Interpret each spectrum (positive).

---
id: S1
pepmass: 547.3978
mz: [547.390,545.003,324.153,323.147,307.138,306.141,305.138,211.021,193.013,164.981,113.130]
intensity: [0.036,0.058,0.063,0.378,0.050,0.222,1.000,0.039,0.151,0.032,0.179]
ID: [M+H]+ of C33H54O6; a weak lead is Tris(2-ethylhexyl)trimellitate, CCCCC(CC)COC(=O)c1ccc(C(=O)OCC(CC)CCCC)c(C(=O)OCC(CC)CCCC)c1 or something close to it. A better scan would help confirm this. Estimated probability 0.54. Retention 7.2 min.
Possible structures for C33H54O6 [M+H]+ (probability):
- Tris(2-ethylhexyl)trimellitate, CCCCC(CC)COC(=O)c1ccc(C(=O)OCC(CC)CCCC)c(C(=O)OCC(CC)CCCC)c1 0.34
- trioctyl benzene-1,2,4-tricarboxylate, CCCCCCCCOC(=O)c1ccc(C(=O)OCCCCCCCC)c(C(=O)OCCCCCCCC)c1 0.15
- CCCCCC(C)COC(=O)c1ccc(C(=O)OCCC(C)CCCC)c(C(=O)OCCCCC(C)CC)c1 0.04
- tris(2-methylheptyl) benzene-1,2,4-tricarboxylate, CCCCCC(C)COC(=O)c1ccc(C(=O)OCC(C)CCCCC)c(C(=O)OCC(C)CCCCC)c1 0.04
- trioctan-2-yl benzene-1,2,4-tricarboxylate, CCCCCCC(C)OC(=O)c1ccc(C(=O)OC(C)CCCCCC)c(C(=O)OC(C)CCCCCC)c1 0.03
- not listed 0.40
Peak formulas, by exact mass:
- 323.147 C17H23O6+
- 305.138 C17H21O5+
- 193.013 C9H5O5+

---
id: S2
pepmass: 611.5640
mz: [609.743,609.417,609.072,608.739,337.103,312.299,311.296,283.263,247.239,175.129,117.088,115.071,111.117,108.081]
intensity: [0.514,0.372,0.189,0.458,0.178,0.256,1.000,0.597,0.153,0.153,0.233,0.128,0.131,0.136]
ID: Tentative composition C38H75O5+. Much of the strong signal is not assigned to this ion. Retention 6.8 min.

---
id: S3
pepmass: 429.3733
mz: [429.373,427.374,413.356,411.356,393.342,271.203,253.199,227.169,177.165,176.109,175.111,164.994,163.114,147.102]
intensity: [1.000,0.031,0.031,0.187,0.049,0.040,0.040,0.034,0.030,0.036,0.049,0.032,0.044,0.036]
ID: The ion is C29H49O2+. Retention 6.1 min.

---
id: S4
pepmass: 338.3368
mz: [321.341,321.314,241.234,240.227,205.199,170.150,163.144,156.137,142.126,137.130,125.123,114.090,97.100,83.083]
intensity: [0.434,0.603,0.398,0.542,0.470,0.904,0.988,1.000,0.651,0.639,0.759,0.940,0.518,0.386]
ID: By mass alone: 97.100 C7H13+. Retention 5.9 min.

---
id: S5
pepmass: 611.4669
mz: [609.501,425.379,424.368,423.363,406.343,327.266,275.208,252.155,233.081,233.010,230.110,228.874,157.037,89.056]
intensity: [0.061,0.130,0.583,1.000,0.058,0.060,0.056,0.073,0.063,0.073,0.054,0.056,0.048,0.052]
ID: Ion C39H63O5+, likely [M+H]+ of C39H62O5; structure open. Likely class: Prenol lipids. A better scan would help confirm this. Estimated probability 0.81. Retention 6.2 min.
Peak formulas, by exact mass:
- 425.379 C30H49O+ (loss of C9H14O4)
- 423.363 C30H47O+ (loss of C9H16O4)
- 327.266 C23H35O+
- 233.081 C13H13O4+

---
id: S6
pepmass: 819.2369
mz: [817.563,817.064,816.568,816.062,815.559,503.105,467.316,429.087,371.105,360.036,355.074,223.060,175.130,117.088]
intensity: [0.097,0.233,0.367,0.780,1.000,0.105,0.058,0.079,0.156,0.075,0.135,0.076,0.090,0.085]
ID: Likely siloxane background ion. A better scan would help confirm this. Estimated probability 0.93. Retention 6.4 min.

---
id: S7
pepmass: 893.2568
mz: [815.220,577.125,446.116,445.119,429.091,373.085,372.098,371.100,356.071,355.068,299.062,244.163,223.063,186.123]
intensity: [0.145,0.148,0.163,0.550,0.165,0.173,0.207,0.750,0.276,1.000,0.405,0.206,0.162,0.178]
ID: Likely siloxane background ion. A better scan would help confirm this. Estimated probability 0.93. Retention 6.8 min.

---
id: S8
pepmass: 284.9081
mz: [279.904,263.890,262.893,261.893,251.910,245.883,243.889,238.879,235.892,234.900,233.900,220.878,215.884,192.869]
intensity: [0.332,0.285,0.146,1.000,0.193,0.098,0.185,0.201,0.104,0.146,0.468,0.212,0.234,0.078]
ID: Likely inorganic or metal-containing ion. Estimated probability 0.80. Retention 7.2 min.

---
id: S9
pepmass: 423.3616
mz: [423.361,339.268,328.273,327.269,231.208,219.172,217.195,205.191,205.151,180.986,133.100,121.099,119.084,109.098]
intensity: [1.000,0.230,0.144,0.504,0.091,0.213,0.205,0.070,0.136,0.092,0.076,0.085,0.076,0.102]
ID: Ion C30H47O+, likely [M+H]+ of C30H46O; structure open. Estimated probability 0.80. Retention 6.0 min.
Peak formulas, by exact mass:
- 423.361 C30H47O+ precursor
- 339.268 C24H35O+ (loss of C6H12)
- 327.269 C23H35O+ (loss of C7H12)
- 231.208 C17H27+ (loss of C13H20O)
- 219.172 C15H23O+
- 217.195 C16H25+
- 133.100 C10H13+
- 121.099 C9H13+
- 119.084 C9H11+

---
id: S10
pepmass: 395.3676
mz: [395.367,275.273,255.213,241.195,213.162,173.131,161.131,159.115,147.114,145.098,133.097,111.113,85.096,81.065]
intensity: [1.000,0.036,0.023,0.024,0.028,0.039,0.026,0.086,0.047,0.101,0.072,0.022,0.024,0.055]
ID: Tentative composition C29H47+. A better scan would help confirm this. Retention 6.0 min.

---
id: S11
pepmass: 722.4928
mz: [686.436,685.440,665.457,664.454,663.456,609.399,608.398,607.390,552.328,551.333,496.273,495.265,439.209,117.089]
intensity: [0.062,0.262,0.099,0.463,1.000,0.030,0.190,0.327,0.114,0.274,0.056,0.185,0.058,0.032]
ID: Tentative formulas, best first: C37H73NO10P+ 0.18. Retention 6.3 min.

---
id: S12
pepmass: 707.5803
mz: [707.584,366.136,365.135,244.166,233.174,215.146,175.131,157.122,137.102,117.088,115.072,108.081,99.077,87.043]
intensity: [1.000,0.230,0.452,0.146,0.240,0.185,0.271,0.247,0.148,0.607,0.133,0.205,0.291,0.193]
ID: By mass alone: 108.081 C7H10N+, 87.043 C4H7O2+. Retention 7.2 min.

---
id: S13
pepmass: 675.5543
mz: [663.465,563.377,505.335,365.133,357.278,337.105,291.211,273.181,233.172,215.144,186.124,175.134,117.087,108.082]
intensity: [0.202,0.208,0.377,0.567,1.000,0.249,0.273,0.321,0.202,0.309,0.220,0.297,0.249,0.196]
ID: Tentative composition C42H75O6+. A better scan would help confirm this. Much of the strong signal is not assigned to this ion. Retention 6.4 min.

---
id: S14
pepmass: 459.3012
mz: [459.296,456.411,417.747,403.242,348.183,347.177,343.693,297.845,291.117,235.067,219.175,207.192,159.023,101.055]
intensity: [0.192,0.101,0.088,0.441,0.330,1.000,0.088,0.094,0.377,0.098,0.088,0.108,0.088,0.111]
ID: Ion C28H44O3P+, likely [M+H]+ of C28H43O3P; structure open. Likely class: Benzene and substituted derivatives. A better scan would help confirm this. Estimated probability 0.89. Retention 6.0 min.
Possible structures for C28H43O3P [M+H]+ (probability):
- bis(2,4-ditert-butylphenyl) hydrogen phosphite, CC(C)(C)c1ccc(OP(O)Oc2ccc(C(C)(C)C)cc2C(C)(C)C)c(C(C)(C)C)c1 0.48
- bis(2,6-ditert-butylphenyl) hydrogen phosphite, CC(C)(C)c1cccc(C(C)(C)C)c1OP(O)Oc1c(C(C)(C)C)cccc1C(C)(C)C 0.03
- not listed 0.49
Peak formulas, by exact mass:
- 459.296 C28H44O3P+ precursor
- 403.242 C24H36O3P+ (loss of C4H8)
- 347.177 C20H28O3P+ (loss of C8H16)

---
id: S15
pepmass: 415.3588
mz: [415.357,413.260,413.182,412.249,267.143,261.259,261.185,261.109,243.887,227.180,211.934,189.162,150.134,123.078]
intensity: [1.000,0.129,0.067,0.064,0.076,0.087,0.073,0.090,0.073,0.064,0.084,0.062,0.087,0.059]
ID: Tentative composition C28H47O2+. A better scan would help confirm this. Retention 5.9 min.

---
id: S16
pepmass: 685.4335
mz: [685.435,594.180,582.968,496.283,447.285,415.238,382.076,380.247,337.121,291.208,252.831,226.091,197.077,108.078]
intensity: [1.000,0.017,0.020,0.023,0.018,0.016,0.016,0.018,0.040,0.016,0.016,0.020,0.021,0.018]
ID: The ion is C42H63NaO4P+. Another ion of the same compound would help confirm this. Retention 6.3 min.

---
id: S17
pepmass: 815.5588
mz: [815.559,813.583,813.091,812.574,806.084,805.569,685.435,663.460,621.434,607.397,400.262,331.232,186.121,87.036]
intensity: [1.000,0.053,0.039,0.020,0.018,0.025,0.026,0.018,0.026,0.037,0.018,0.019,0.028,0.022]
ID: Tentative composition C46H81NaO8P+. Another ion of the same compound would help confirm this. Retention 6.3 min.

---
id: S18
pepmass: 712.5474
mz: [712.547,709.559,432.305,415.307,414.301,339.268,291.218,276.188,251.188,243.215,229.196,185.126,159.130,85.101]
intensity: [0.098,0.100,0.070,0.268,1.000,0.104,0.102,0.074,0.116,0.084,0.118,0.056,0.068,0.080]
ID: Ion C44H74NO6+, likely [M+H]+ of C44H73NO6; structure open. Likely class: Steroids and steroid derivatives. A better scan would help confirm this. Estimated probability 0.90. Retention 6.5 min.
Possible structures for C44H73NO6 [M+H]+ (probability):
- CCCCCC=CCC=CCCCCCCCC(=O)OC1CCC2(C)C(CCC3C2CC(O)C2(C)C(C(C)CCC(=O)NCC(=O)O)CCC32)C1 0.43
- not listed 0.57
Peak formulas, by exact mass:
- 712.547 C44H74NO6+ precursor
- 432.305 C26H42NO4+
- 414.301 C26H40NO3+
- 339.268 C24H35O+
- 229.196 C17H25+
- 85.101 C6H13+

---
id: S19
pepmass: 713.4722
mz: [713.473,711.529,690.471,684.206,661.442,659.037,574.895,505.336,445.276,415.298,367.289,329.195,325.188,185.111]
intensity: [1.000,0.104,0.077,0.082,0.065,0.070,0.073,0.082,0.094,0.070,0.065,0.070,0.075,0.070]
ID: Tentative composition C37H71NaO9P+. Another ion of the same compound would help confirm this. Retention 6.0 min.

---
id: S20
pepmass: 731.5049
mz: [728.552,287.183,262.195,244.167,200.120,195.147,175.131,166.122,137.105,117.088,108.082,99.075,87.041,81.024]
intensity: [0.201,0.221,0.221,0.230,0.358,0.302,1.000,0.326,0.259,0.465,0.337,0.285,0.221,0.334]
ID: Tentative composition C41H73NaO7P+. Another ion of the same compound would help confirm this. Retention 6.1 min.

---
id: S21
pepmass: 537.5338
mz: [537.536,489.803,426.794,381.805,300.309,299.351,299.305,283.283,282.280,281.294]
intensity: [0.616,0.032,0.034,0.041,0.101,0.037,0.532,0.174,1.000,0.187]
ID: [M+H]+ of C34H68N2O2; a weak lead is N-[2-(hexadecanoylamino)ethyl]hexadecanamide, CCCCCCCCCCCCCCCC(=O)NCCNC(=O)CCCCCCCCCCCCCCC or something close to it. Likely class: Fatty Acyls. Estimated probability 0.66. Retention 6.0 min.
Possible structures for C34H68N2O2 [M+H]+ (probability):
- N-[2-(hexadecanoylamino)ethyl]hexadecanamide, CCCCCCCCCCCCCCCC(=O)NCCNC(=O)CCCCCCCCCCCCCCC 0.66
- not listed 0.34
Peak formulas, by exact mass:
- 537.536 C34H69N2O2+ precursor
- 299.305 C18H39N2O+
- 282.280 C18H36NO+
- 281.294 C18H37N2+

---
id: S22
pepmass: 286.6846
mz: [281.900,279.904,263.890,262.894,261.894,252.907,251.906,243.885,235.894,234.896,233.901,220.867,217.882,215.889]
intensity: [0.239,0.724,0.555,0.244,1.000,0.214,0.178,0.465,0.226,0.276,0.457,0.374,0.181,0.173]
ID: Likely inorganic or metal-containing ion. Estimated probability 0.80. Retention 7.0 min.

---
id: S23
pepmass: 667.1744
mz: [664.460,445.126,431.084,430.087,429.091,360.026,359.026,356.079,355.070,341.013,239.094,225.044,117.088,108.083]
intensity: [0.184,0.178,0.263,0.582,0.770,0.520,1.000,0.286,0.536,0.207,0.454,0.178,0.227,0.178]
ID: Likely siloxane background ion. A better scan would help confirm this. Estimated probability 0.93. Retention 6.1 min.

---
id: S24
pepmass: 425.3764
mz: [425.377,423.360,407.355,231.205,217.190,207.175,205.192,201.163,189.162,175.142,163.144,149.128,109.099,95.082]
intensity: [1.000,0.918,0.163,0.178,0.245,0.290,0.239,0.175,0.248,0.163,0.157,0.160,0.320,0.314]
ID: The ion is C30H49O+. Retention 5.9 min.

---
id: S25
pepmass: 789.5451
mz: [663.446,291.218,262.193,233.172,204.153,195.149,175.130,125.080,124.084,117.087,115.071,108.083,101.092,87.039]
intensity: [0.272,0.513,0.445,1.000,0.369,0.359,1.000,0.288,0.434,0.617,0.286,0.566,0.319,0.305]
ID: Tentative composition C46H78O8P+. Another ion of the same compound would help confirm this. Much of the strong signal is not assigned to this ion. Retention 6.4 min.

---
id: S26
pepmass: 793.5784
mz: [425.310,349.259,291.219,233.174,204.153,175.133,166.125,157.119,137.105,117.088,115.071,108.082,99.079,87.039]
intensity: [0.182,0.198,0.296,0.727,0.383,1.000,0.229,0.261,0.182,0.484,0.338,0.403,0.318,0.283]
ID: Tentative composition C44H83NaO8P+. Another ion of the same compound would help confirm this. Retention 6.3 min.

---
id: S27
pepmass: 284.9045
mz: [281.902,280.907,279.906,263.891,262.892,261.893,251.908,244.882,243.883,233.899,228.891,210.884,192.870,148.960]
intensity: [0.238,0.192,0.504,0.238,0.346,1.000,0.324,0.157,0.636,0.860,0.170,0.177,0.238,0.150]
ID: Likely inorganic or metal-containing ion. Estimated probability 0.80. Retention 7.0 min.

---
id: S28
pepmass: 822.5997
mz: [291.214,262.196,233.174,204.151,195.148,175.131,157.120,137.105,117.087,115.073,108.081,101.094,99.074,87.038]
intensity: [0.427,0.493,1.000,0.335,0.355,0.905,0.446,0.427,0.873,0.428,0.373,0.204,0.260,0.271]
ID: By mass alone: 108.081 C7H10N+. Retention 6.5 min.

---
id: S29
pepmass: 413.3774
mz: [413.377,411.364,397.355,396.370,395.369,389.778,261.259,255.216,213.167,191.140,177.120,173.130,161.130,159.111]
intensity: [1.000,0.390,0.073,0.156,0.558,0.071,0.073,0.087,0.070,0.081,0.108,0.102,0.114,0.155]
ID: The ion is C29H49O+. Retention 6.0 min.

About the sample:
Organism: Homo sapiens
MS platform: maXis
Sample: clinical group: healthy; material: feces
Project: DrugMetabolism
